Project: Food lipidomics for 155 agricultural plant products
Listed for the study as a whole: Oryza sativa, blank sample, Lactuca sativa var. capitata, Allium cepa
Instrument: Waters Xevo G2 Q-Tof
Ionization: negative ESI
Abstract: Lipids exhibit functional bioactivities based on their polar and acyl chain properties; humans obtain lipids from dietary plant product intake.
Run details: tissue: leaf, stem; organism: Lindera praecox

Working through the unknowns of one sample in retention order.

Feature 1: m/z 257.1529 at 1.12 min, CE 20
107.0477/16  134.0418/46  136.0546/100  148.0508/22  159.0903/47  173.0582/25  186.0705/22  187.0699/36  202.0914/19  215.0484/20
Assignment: Best ion formula, uncertain: C17H21O2-. A better scan would help confirm this. Much of the strong signal is not assigned to this ion.

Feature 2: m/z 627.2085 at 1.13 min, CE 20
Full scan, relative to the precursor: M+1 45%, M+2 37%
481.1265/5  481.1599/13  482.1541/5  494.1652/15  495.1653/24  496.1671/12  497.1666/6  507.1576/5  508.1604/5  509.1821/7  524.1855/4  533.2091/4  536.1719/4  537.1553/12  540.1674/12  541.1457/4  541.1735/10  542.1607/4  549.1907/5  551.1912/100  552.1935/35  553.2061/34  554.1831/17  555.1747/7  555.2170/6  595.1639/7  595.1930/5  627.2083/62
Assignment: Neutral losses: C2H2O3 to 553.2061, C5H8O4 to 495.1653. Formula: undetermined. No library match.

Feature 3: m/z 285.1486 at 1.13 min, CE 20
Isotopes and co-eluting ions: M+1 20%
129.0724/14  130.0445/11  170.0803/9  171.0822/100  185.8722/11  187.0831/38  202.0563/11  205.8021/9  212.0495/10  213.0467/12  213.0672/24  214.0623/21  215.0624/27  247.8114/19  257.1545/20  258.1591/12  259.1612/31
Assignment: Best ion formula, uncertain: C18H21O3-.

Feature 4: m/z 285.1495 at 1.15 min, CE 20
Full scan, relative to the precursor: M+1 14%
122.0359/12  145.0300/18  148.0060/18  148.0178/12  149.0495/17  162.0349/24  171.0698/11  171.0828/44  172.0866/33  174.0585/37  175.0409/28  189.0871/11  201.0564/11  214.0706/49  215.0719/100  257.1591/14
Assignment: Best ion formula, uncertain: C18H21O3-. (p = 0.55).
Fragment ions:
145.0300 C9H5O2-
171.0828 C12H11O-
175.0409 C10H7O3-
201.0564 C12H9O3-
215.0719 C13H11O3-
Structure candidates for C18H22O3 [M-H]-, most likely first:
CC(C)=CCCC(C)=CCc1cc(O)cc2c1OC(=O)C2: 19%
CC(C)=CCCC(C)=CCc1c(O)ccc2c1CC(=O)O2: 8%
not listed: 73%

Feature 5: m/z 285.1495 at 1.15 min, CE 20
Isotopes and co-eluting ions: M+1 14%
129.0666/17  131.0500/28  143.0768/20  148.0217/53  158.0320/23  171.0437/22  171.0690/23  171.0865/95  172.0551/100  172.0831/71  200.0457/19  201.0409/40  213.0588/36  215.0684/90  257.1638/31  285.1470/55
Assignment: Best ion formula, uncertain: C18H21O3-. A better scan would help confirm this. Much of the strong signal is not assigned to this ion.

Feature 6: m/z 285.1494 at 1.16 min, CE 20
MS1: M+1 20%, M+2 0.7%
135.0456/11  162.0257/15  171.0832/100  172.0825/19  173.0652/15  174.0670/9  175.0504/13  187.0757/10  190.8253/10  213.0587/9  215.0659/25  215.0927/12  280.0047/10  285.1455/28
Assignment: Best ion formula, uncertain: C18H21O3-. A better scan would help confirm this. (p = 0.73).
Fragment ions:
135.0456 C8H7O2-
171.0832 C12H11O-
187.0757 C12H11O2-

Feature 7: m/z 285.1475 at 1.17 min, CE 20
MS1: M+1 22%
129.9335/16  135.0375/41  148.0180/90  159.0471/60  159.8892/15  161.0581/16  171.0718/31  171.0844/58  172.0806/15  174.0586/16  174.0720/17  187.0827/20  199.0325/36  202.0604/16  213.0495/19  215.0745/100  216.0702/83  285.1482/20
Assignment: Best ion formula, uncertain: C18H21O3-. A better scan would help confirm this. Much of the strong signal is not assigned to this ion.

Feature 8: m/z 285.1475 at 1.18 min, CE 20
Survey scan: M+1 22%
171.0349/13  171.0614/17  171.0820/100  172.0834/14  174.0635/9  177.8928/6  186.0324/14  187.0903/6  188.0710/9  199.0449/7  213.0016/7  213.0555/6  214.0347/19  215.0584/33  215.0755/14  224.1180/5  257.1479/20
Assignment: Best ion formula, uncertain: C18H21O3-. A better scan would help confirm this.
